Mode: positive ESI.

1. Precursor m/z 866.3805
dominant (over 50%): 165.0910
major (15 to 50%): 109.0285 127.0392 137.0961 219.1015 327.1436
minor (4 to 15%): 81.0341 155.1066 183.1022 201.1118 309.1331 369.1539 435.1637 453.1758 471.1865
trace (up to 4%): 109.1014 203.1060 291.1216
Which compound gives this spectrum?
C42H60NO18+; most likely C42H56O18 as [M+NH4]+. No structure assigned. Eluted at 5.0 min.
Peak formulas, by exact mass: m/z 471.1865 C22H31O11+; m/z 453.1758 C22H29O10+; m/z 435.1637 C22H27O9+; m/z 369.1539 C18H25O8+; m/z 327.1436 C16H23O7+; m/z 309.1331 C16H21O6+; m/z 219.1015 C13H15O3+; m/z 201.1118 C10H17O4+; m/z 183.1022 C10H15O3+; m/z 165.0910 C10H13O2+; m/z 155.1066 C9H15O2+; m/z 137.0961 C9H13O+; m/z 127.0392 C6H7O3+; m/z 109.0285 C6H5O2+; m/z 81.0341 C5H5O+

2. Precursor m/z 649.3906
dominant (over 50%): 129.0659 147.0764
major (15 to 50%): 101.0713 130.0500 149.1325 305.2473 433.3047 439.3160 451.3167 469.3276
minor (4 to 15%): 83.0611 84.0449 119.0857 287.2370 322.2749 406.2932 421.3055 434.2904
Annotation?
Best ion formula, uncertain: C36H57O10+. This scan alone may not settle the call. Some main peaks are unassigned, so the spectrum may be mixed. Eluted at 5.1 min.

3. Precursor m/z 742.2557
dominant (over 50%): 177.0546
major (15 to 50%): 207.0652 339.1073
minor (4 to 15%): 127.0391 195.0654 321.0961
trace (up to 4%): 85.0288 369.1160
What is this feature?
Tentatively COc1cc(C=CC(=O)OC2C(O)C(CO)OC(OC3(CO)OC(COC(=O)C=Cc4cc(OC)c(O)c(OC)c4)C(O)C3O)C2O)ccc1O or a related isomer (C33H40O18, [M+NH4]+). Class: Cinnamic acids and derivatives. Eluted at 4.9 min.
Peak formulas, by exact mass: m/z 339.1073 C16H19O8+; m/z 321.0961 C16H17O7+; m/z 207.0652 C11H11O4+; m/z 195.0654 C10H11O4+; m/z 177.0546 C10H9O3+; m/z 127.0391 C6H7O3+

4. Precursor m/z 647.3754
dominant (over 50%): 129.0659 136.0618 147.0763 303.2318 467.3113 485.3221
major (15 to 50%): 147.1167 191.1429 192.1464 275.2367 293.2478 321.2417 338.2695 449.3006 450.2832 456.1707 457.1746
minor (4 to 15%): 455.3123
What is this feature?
Best ion formula, uncertain: C36H55O10+. This scan alone may not settle the call. Eluted at 5.2 min.

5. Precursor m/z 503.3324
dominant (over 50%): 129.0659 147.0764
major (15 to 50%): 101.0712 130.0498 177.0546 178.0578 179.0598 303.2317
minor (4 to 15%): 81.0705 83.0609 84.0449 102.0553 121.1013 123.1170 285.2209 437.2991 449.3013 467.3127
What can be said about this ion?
C25H47N2O8+; most likely C25H46N2O8 as [M+H]+. No structure assigned. Eluted at 4.9 min.
Peak formulas, by exact mass: m/z 467.3127 C25H43N2O6+; m/z 449.3013 C25H41N2O5+; m/z 179.0598 C12H7N2+; m/z 177.0546 C10H9O3+; m/z 147.0764 C5H11N2O3+; m/z 130.0498 C5H8NO3+; m/z 129.0659 C5H9N2O2+; m/z 123.1170 C9H15+; m/z 121.1013 C9H13+; m/z 102.0553 C4H8NO2+; m/z 101.0712 C4H9N2O+; m/z 84.0449 C4H6NO+; m/z 83.0609 C4H7N2+; m/z 81.0705 C6H9+

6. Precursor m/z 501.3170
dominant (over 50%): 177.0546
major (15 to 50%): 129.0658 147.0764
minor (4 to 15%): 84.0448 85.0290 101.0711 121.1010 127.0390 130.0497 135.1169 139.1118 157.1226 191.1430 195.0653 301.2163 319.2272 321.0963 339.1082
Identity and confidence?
Low-mass fragments fit 157.1226 C9H17O2+, 147.0764 C5H11N2O3+, 130.0497 C5H8NO3+, 129.0658 C5H9N2O2+, 101.0711 C4H9N2O+, 85.0290 C4H5O2+, 84.0448 C4H6NO+. No formula scored well. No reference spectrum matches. Eluted at 5.1 min.

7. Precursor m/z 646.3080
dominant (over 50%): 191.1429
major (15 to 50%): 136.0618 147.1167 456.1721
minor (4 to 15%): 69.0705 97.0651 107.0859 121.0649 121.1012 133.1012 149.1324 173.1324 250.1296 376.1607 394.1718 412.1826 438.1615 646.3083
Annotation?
Best ion formula, uncertain: C31H44N5O10+. Class: Purine nucleosides. Eluted at 5.0 min.
Peak formulas, by exact mass: m/z 646.3083 C31H44N5O10+ precursor; m/z 456.1721 C18H26N5O9+; m/z 438.1615 C18H24N5O8+; m/z 412.1826 C17H26N5O7+; m/z 191.1429 C13H19O+; m/z 173.1324 C13H17+; m/z 149.1324 C11H17+; m/z 147.1167 C11H15+; m/z 136.0618 C5H6N5+; m/z 133.1012 C10H13+; m/z 121.1012 C9H13+; m/z 121.0649 C8H9O+; m/z 107.0859 C8H11+; m/z 97.0651 C6H9O+; m/z 69.0705 C5H9+

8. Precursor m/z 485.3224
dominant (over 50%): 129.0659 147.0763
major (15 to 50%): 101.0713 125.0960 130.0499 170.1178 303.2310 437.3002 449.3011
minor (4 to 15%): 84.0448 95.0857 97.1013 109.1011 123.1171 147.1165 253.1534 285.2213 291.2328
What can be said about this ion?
C25H45N2O7+; most likely C25H44N2O7 as [M+H]+. No structure assigned. Class: Carboxylic acids and derivatives. Eluted at 4.9 min.
Peak formulas, by exact mass: m/z 449.3011 C25H41N2O5+; m/z 437.3002 C24H41N2O5+; m/z 303.2310 C20H31O2+; m/z 291.2328 C19H31O2+; m/z 170.1178 C9H16NO2+; m/z 147.1165 C11H15+; m/z 147.0763 C5H11N2O3+; m/z 130.0499 C5H8NO3+; m/z 129.0659 C5H9N2O2+; m/z 125.0960 C8H13O+; m/z 123.1171 C9H15+; m/z 109.1011 C8H13+; m/z 101.0713 C4H9N2O+; m/z 97.1013 C7H13+; m/z 95.0857 C7H11+; m/z 84.0448 C4H6NO+

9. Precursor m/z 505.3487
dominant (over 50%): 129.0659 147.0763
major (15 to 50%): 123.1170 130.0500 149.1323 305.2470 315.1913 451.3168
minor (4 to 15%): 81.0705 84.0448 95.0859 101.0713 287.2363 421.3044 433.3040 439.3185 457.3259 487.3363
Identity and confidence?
Mass differences fit 3 H2O to 451.3168. Candidate ion formulas, none certain: C25H49N2O8+ 0.64. The first would be C25H48N2O8 as [M+H]+. Assuming C25H49N2O8+: main product ions: 487.3363 C25H47N2O7+, 457.3259 C24H45N2O6+, 451.3168 C25H43N2O5+, 439.3185 C24H43N2O5+, 315.1913 C15H27N2O5+, 149.1323 C11H17+, 147.0763 C5H11N2O3+, 130.0500 C5H8NO3+, 129.0659 C5H9N2O2+, 123.1170 C9H15+, 101.0713 C4H9N2O+, 95.0859 C7H11+, 84.0448 C4H6NO+, 81.0705 C6H9+. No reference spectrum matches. Eluted at 4.8 min.

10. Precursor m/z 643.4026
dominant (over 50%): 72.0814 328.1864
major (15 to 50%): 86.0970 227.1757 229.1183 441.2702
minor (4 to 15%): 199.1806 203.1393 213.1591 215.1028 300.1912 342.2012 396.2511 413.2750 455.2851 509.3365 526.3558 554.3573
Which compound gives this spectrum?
Best ion formula, uncertain: C30H55N6O9+. Eluted at 5.0 min.
Peak formulas, by exact mass: m/z 554.3573 C27H48N5O7+; m/z 441.2702 C21H37N4O6+; m/z 328.1864 C15H26N3O5+; m/z 300.1912 C14H26N3O4+; m/z 229.1183 C10H17N2O4+; m/z 227.1757 C12H23N2O2+; m/z 215.1028 C9H15N2O4+; m/z 213.1591 C11H21N2O2+; m/z 203.1393 C9H19N2O3+; m/z 199.1806 C11H23N2O+; m/z 86.0970 C5H12N+; m/z 72.0814 C4H10N+

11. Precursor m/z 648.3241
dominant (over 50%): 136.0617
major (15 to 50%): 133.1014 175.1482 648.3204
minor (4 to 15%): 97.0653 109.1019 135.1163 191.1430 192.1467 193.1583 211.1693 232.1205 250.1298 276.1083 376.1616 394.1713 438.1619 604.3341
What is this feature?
Mass differences fit CO2 to 604.3341. Low-mass fragments fit 135.1163 C10H15+, 133.1014 C10H13+, 109.1019 C8H13+, 97.0653 C6H9O+. No formula scored well. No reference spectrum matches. Eluted at 5.1 min.

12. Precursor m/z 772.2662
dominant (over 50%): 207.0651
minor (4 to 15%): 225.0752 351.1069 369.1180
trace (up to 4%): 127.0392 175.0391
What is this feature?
C34H46NO19+; most likely C34H42O19 as [M+NH4]+. No structure assigned. Class: Cinnamic acids and derivatives. Eluted at 4.8 min.
Ranked candidates for C34H42O19 [M+NH4]+: 3',6-Disinapoylsucrose, COc1cc(C=CC(=O)OCC2OC(OC3(CO)OC(CO)C(O)C3OC(=O)C=Cc3cc(OC)c(O)c(OC)c3)C(O)C(O)C2O)cc(OC)c1O (0.07); Sibiricose A4, COc1cc(C=CC(=O)OC2C(CO)OC(OC3(CO)OC(CO)C(O)C3OC(=O)C=Cc3cc(OC)c(O)c(OC)c3)C(O)C2O)cc(OC)c1O (0.06); COc1cc(C=CC(=O)OCC2OC(CO)(OC3OC(CO)C(O)C(OC(=O)C=Cc4cc(OC)c(O)c(OC)c4)C3O)C(O)C2O)cc(OC)c1O (0.05); 1,2-Disinapoylgentiobiose, COc1cc(C=CC(=O)OC2OC(COC3OC(CO)C(O)C(O)C3O)C(O)C(O)C2OC(=O)C=Cc2cc(OC)c(O)c(OC)c2)cc(OC)c1O (0.04); COc1cc(C=CC(=O)OC2C(OC3(CO)OC(CO)C(O)C3OC(=O)C=Cc3cc(OC)c(O)c(OC)c3)OC(CO)C(O)C2O)cc(OC)c1O (0.04); none of these (0.74)
Peak formulas, by exact mass: m/z 369.1180 C17H21O9+; m/z 351.1069 C17H19O8+; m/z 225.0752 C11H13O5+; m/z 207.0651 C11H11O4+

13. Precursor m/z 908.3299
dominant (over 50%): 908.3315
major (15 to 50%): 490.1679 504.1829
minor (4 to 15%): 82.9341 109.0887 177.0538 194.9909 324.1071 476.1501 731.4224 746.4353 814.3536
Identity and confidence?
Best ion formula, uncertain: C39H56NO23+. The selected precursor is its M+2 isotope peak. Eluted at 5.0 min.

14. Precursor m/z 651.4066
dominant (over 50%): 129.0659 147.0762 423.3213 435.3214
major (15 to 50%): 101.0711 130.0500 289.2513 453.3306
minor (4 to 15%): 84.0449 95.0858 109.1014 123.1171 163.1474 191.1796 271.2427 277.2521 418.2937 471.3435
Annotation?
Mass differences fit C6H12O6 to 471.3435. Low-mass fragments fit 163.1474 C12H19+, 147.0762 C5H11N2O3+, 130.0500 C5H8NO3+, 129.0659 C5H9N2O2+, 123.1171 C9H15+, 109.1014 C8H13+, 101.0711 C4H9N2O+, 95.0858 C7H11+, 84.0449 C4H6NO+. No formula scored well. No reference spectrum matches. Eluted at 5.0 min.

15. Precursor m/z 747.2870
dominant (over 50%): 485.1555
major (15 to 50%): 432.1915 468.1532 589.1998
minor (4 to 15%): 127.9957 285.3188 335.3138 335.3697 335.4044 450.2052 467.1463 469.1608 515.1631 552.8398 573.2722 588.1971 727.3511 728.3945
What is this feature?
Best ion formula, uncertain: C37H47O16+. This scan alone may not settle the call. Some main peaks are unassigned, so the spectrum may be mixed. Eluted at 5.2 min.

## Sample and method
Species: Brassica oleracea
Mass spectrometer: Orbitrap Fusion
Setting: botanical garden, adult live plants
Material: leaf
Study: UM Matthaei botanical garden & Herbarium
